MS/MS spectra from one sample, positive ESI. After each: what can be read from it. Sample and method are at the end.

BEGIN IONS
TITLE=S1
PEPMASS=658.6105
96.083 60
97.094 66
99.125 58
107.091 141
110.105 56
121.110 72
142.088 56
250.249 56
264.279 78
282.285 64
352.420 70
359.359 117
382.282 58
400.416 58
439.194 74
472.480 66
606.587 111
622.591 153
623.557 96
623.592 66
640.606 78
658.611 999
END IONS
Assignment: Losses from the precursor: H2O to 640.606, 2 H2O to 622.591. Ion formula probably C43H80NO3+. This scan alone may not settle the call. It comes off at 7.3 min.

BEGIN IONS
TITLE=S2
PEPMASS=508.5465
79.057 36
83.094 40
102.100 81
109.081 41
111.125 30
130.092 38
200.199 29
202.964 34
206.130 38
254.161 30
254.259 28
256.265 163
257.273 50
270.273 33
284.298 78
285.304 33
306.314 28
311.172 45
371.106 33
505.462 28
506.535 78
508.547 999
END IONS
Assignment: Ion formula probably C34H70NO+. This scan alone may not settle the call. It comes off at 7.6 min.

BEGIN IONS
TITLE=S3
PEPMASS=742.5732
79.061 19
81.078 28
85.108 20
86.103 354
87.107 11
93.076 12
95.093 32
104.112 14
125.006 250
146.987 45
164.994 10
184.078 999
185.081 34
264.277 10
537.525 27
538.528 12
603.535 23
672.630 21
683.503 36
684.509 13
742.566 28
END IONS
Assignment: Ion formula probably C40H82NNaO7P+. This ion alone may not settle the call. Estimated probability 0.75. It comes off at 7.6 min.

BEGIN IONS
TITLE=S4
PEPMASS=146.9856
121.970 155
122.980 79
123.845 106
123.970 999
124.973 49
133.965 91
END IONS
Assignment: Likely inorganic or metal-containing ion. Estimated probability 0.80. It comes off at 7.7 min.

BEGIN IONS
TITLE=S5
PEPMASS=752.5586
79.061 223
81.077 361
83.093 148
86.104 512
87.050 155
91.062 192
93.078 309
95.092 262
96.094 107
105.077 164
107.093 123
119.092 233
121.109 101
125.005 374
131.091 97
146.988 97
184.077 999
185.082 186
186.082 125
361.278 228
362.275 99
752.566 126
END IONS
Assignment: Likely formula C43H78NO7P ([M+H]+, ion C43H79NO7P+). It comes off at 7.3 min.

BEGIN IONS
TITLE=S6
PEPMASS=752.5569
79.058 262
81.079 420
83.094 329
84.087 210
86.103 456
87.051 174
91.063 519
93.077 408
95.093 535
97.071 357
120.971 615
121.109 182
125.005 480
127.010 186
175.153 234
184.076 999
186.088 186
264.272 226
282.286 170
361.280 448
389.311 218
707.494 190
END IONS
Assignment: Ion formula probably C43H79NO7P+. It comes off at 7.9 min.

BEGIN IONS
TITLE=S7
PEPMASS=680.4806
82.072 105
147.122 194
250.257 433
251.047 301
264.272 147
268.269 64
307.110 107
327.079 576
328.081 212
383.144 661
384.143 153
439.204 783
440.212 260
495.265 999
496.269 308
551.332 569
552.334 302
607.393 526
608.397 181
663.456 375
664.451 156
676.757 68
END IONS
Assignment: Losses from the precursor: NH3 to 663.456. Likely Tris(2,4-di-tert-butylphenyl)phosphate, CC(C)(C)c1ccc(OP(=O)(Oc2ccc(C(C)(C)C)cc2C(C)(C)C)Oc2ccc(C(C)(C)C)cc2C(C)(C)C)c(C(C)(C)C)c1 (C42H63O4P, [M+NH4]+). Estimated probability 0.82. It comes off at 6.7 min.
Possible structures for C42H63O4P [M+NH4]+ (probability): 0.82 Tris(2,4-di-tert-butylphenyl)phosphate, CC(C)(C)c1ccc(OP(=O)(Oc2ccc(C(C)(C)C)cc2C(C)(C)C)Oc2ccc(C(C)(C)C)cc2C(C)(C)C)c(C(C)(C)C)c1; 0.18 something else

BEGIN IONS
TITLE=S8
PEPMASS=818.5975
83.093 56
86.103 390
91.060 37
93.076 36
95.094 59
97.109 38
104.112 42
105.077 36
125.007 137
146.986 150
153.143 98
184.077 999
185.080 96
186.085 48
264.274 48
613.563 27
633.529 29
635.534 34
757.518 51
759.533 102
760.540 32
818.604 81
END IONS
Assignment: Likely formula C48H84NO7P ([M+H]+, ion C48H85NO7P+). This scan alone may not settle the call. Estimated probability 0.76. It comes off at 6.8 min.

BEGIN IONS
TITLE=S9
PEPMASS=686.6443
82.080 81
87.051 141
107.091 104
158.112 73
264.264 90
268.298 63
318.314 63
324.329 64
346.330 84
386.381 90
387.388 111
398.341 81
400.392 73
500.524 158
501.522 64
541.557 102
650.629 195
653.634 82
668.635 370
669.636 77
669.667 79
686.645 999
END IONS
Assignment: Losses from the precursor: H2O to 668.635, 2 H2O to 650.629. Tentatively the lipid Cer 45:4;O2 (C45H83NO3, [M+H]+). It comes off at 7.8 min.

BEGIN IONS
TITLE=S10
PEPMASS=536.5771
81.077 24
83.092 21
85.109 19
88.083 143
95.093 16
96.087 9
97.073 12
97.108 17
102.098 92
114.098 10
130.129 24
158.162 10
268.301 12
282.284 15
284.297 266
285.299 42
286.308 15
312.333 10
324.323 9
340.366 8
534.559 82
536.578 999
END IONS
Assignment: [M+H]+ of C36H73NO; a weak lead is N-octadecyloctadecanamide, CCCCCCCCCCCCCCCCCCNC(=O)CCCCCCCCCCCCCCCCC or something close to it. It comes off at 7.6 min.

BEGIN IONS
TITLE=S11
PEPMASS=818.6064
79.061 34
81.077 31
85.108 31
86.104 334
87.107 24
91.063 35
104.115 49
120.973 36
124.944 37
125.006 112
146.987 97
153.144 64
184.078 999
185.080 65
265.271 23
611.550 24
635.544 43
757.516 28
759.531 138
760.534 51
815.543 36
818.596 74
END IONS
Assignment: Likely formula C48H84NO7P ([M+H]+, ion C48H85NO7P+). Estimated probability 0.81. It comes off at 6.8 min.

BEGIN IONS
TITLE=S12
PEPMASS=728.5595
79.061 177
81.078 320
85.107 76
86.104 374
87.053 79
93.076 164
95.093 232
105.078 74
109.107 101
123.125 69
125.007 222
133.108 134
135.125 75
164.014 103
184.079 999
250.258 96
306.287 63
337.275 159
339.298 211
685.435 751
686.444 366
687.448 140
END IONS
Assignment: Composition C41H79NO7P+; not identified further. Much of the strong signal is not assigned to this ion. It comes off at 7.1 min.

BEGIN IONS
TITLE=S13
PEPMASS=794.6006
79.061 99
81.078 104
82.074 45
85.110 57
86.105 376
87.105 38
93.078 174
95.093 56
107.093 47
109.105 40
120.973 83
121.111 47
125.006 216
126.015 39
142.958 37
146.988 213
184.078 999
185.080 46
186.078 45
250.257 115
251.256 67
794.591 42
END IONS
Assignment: Tentatively the lipid PC O-38:5 (C46H84NO7P, [M+H]+). Estimated probability 0.58. It comes off at 7.8 min.

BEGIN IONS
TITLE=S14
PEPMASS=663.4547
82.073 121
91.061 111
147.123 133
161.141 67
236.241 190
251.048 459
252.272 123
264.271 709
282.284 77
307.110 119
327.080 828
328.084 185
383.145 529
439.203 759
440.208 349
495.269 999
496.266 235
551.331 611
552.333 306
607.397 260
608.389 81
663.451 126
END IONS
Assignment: Losses from the precursor: C4H8 to 607.397. Likely Tris(2,4-di-tert-butylphenyl)phosphate, CC(C)(C)c1ccc(OP(=O)(Oc2ccc(C(C)(C)C)cc2C(C)(C)C)Oc2ccc(C(C)(C)C)cc2C(C)(C)C)c(C(C)(C)C)c1 (C42H63O4P, [M+H]+). Estimated probability 0.79. It comes off at 6.8 min.
Possible structures for C42H63O4P [M+H]+ (probability): 0.79 Tris(2,4-di-tert-butylphenyl)phosphate, CC(C)(C)c1ccc(OP(=O)(Oc2ccc(C(C)(C)C)cc2C(C)(C)C)Oc2ccc(C(C)(C)C)cc2C(C)(C)C)c(C(C)(C)C)c1; 0.21 something else

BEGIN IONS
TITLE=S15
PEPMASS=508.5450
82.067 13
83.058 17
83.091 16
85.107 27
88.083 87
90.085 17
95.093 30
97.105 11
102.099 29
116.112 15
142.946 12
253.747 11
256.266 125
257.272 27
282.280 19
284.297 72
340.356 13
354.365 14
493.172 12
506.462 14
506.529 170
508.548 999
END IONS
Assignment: Ion formula probably C34H70NO+. It comes off at 7.0 min.

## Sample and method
Organism: Mus musculus
Acquired on: impact
Run details: treatment: Leishmania major infection; extract: organic (dichloromethane:methanol 3:1); time: 8 weeks post-infection; material: ear tissue, lesion site or matched center
Project: Leishmania major ear infection Apr 2017
